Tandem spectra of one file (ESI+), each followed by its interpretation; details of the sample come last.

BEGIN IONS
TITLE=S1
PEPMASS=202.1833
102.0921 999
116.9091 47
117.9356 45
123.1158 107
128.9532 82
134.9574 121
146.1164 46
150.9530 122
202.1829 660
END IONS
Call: Tentatively 4-Hydroxy-1-(2-hydroxyethyl)-2,2,6,6-tetramethylpiperidine, CC1(C)CC(O)CC(C)(C)N1CCO (C11H23NO2, [M+H]+). A better scan would help confirm this. Elutes at 2.3 min.
Possible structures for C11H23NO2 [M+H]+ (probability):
0.58 4-Hydroxy-1-(2-hydroxyethyl)-2,2,6,6-tetramethylpiperidine, CC1(C)CC(O)CC(C)(C)N1CCO
0.03 1-(2-hydroxyethyl)-2,2,5,6-tetramethylpiperidin-4-ol, CC1C(O)CC(C)(C)N(CCO)C1C
0.39 none of these
Fragment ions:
m/z 102.0921 C5H12NO+ loss of C6H12O
m/z 202.1829 C11H24NO2+ (precursor)

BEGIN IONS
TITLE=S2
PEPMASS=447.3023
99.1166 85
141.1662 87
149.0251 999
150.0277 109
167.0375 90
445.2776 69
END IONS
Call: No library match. No formula scored well. Fragments with one fitting formula: 141.1662 C10H21+, 99.1166 C7H15+. Elutes at 5.2 min.

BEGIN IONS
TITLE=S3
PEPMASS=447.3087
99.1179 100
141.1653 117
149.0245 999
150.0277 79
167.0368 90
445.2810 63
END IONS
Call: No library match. No formula scored well. Fragments with one fitting formula: 141.1653 C10H21+, 99.1179 C7H15+. Elutes at 6.9 min.

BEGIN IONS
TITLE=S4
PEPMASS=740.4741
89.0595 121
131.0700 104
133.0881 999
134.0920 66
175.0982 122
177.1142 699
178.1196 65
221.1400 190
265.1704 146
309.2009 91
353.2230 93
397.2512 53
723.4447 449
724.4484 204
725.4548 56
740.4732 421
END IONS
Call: Likely HO-PEG16-OH, OCCOCCOCCOCCOCCOCCOCCOCCOCCOCCOCCOCCOCCOCCOCCOCCO or a close isomer (C32H66O17, [M+NH4]+). Elutes at 7.7 min.
Possible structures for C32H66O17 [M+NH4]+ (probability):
0.40 HO-PEG16-OH, OCCOCCOCCOCCOCCOCCOCCOCCOCCOCCOCCOCCOCCOCCOCCOCCO
0.60 none of these
Fragment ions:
m/z 89.0595 C4H9O2+
m/z 131.0700 C6H11O3+
m/z 133.0881 C6H13O3+
m/z 175.0982 C8H15O4+
m/z 177.1142 C8H17O4+
m/z 221.1400 C10H21O5+
m/z 723.4447 C32H67O17+ loss of NH3
m/z 740.4732 C32H70NO17+ (precursor)

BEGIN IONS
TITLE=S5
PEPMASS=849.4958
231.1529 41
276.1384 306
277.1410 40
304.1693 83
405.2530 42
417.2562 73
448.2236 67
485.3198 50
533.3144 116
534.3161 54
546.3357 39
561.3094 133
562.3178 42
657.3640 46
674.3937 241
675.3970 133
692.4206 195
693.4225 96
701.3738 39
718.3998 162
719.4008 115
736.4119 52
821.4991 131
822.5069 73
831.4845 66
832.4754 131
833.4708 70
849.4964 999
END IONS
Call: [M+H]+ of C44H64N8O9; a weak lead is Anabaenopeptin SA7, CCC(C)C(NC(=O)NC1CCCCNC(=O)C(Cc2ccccc2)NC(=O)C(CC(N)=O)N(C)C(=O)C(CCCc2ccccc2)NC(=O)C(C(C)CC)NC1=O)C(=O)O or something close to it. Likely class: Carboxylic acids and derivatives. Elutes at 12.6 min.
Fragment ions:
m/z 231.1529 C14H19N2O+
m/z 821.4991 C43H65N8O8+ loss of CO
m/z 831.4845 C44H63N8O8+ loss of H2O
m/z 832.4754 C44H62N7O9+ loss of NH3
m/z 833.4708 C43H61N8O9+ loss of CH4
m/z 849.4964 C44H65N8O9+ (precursor)

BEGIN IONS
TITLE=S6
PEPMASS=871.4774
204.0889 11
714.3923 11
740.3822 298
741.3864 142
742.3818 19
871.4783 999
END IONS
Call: [M+Na]+ of C44H64N8O9; a weak lead is Anabaenopeptin SA7, CCC(C)C(NC(=O)NC1CCCCNC(=O)C(Cc2ccccc2)NC(=O)C(CC(N)=O)N(C)C(=O)C(CCCc2ccccc2)NC(=O)C(C(C)CC)NC1=O)C(=O)O or something close to it. Likely class: Carboxylic acids and derivatives. This ion alone may not settle the call. Elutes at 12.6 min.

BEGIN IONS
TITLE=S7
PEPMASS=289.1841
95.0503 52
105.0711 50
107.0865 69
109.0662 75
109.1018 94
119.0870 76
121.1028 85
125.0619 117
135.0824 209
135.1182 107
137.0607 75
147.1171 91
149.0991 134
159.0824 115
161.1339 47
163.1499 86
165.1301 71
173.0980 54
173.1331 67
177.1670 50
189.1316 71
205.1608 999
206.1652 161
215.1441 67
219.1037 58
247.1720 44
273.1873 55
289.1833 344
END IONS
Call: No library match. Candidate ion formulas, none certain: C18H25O3+, score 0.17; C15H29O3S+, score 0.11. Fragments with one fitting formula: 163.1499 C12H19+, 121.1028 C9H13+, 119.0870 C9H11+, 105.0711 C8H9+. Elutes at 14.3 min.

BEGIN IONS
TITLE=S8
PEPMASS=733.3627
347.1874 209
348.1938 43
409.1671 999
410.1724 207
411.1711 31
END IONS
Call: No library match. Candidate ion formulas, none certain: C42H53O11+, score 0.14. Elutes at 14.5 min.

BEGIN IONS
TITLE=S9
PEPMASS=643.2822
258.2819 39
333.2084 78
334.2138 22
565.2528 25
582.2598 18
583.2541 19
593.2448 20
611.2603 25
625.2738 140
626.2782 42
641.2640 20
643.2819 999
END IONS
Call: Ion formula probably C35H39N4O8+. Elutes at 15.4 min.
Possible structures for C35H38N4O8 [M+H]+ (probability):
0.11 CCC1c2cc3[nH]c4c(c3C)C(=O)OC(O)(C(=O)O)c4c3nc(cc4[nH]c(cc(n2)C1C)c(C(C)=O)c4C)C(C)C3CCC(=O)OC
0.89 none of these
Fragment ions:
m/z 565.2528 C33H33N4O5+ loss of C2H6O3
m/z 593.2448 C34H33N4O6+ loss of CH6O2
m/z 611.2603 C34H35N4O7+ loss of CH4O
m/z 625.2738 C35H37N4O7+ loss of H2O
m/z 643.2819 C35H39N4O8+ (precursor)

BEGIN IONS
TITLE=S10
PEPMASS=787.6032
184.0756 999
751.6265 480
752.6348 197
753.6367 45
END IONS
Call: Ion formula probably C43H84N2O8P+. Elutes at 16.8 min.

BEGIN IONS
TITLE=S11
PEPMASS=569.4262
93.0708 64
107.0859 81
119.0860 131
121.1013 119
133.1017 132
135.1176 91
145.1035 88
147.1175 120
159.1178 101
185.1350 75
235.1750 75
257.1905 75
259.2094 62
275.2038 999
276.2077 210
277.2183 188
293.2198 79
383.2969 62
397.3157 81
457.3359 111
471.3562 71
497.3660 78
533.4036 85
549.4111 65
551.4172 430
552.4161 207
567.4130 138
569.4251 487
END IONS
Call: Likely formula C36H56O5 ([M+H]+, ion C36H57O5+). Elutes at 17.7 min.
Fragment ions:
m/z 93.0708 C7H9+
m/z 107.0859 C8H11+
m/z 119.0860 C9H11+
m/z 121.1013 C9H13+
m/z 133.1017 C10H13+
m/z 135.1176 C10H15+
m/z 145.1035 C11H13+
m/z 147.1175 C11H15+
m/z 159.1178 C12H15+
m/z 185.1350 C14H17+
m/z 257.1905 C18H25O+
m/z 259.2094 C18H27O+
m/z 275.2038 C18H27O2+
m/z 277.2183 C18H29O2+
m/z 383.2969 C26H39O2+ loss of C10H18O3
m/z 397.3157 C27H41O2+ loss of C9H16O3
m/z 457.3359 C29H45O4+ loss of C7H12O
m/z 497.3660 C32H49O4+ loss of C4H8O
m/z 533.4036 C36H53O3+ loss of 2 H2O
m/z 551.4172 C36H55O4+ loss of H2O
m/z 569.4251 C36H57O5+ (precursor)

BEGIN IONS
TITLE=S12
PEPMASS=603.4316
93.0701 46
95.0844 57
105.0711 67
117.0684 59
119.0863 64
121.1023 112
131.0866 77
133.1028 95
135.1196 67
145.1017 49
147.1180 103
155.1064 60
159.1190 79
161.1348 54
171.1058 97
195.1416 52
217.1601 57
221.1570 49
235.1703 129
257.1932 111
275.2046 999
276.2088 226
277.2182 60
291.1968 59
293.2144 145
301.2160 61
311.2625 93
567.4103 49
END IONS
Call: Ion formula probably C36H59O7+. This ion alone may not settle the call. Elutes at 17.7 min.
Fragment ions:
m/z 93.0701 C7H9+
m/z 105.0711 C8H9+
m/z 119.0863 C9H11+
m/z 121.1023 C9H13+
m/z 131.0866 C10H11+
m/z 133.1028 C10H13+
m/z 135.1196 C10H15+
m/z 145.1017 C11H13+
m/z 147.1180 C11H15+
m/z 155.1064 C9H15O2+
m/z 159.1190 C12H15+
m/z 161.1348 C12H17+
m/z 195.1416 C12H19O2+
m/z 217.1601 C15H21O+
m/z 221.1570 C14H21O2+
m/z 235.1703 C15H23O2+
m/z 257.1932 C18H25O+
m/z 275.2046 C18H27O2+
m/z 277.2182 C18H29O2+
m/z 291.1968 C18H27O3+
m/z 293.2144 C18H29O3+
m/z 301.2160 C20H29O2+
m/z 311.2625 C19H35O3+
m/z 567.4103 C36H55O5+ loss of 2 H2O

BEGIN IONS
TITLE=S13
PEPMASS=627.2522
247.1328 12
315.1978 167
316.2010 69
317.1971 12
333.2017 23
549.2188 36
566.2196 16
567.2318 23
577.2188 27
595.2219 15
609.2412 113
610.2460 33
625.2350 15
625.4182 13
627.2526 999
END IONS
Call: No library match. Candidate ion formulas, none certain: C39H35N2O6+, score 0.28. Mass differences fit H2O to 609.2412, C2H4O2 to 567.2318. Elutes at 17.8 min.

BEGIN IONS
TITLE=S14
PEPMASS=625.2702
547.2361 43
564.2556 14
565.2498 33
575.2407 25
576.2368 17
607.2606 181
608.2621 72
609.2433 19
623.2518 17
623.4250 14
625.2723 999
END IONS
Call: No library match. Candidate ion formulas, none certain: C35H37N4O7+, score 0.18. Mass differences fit H2O to 607.2606, C2H4O2 to 565.2498. Elutes at 18.2 min.

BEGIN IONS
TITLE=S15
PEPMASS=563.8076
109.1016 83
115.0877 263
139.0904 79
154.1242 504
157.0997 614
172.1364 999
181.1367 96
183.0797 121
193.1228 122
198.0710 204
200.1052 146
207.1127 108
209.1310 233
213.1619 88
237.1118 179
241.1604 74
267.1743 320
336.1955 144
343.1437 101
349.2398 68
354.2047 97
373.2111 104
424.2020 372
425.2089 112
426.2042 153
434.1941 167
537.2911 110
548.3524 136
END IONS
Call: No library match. No formula scored well. Fragments with one fitting formula: 172.1364 C9H18NO2+, 115.0877 C5H11N2O+. Elutes at 18.6 min.

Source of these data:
Organism or sample type: Desmonostoc sp.
Mass spectrometer: impact
Fraction: BB1
Strain: Cc2 (strain 142)
Project: Fractionation of strain 142 and 5
Accession: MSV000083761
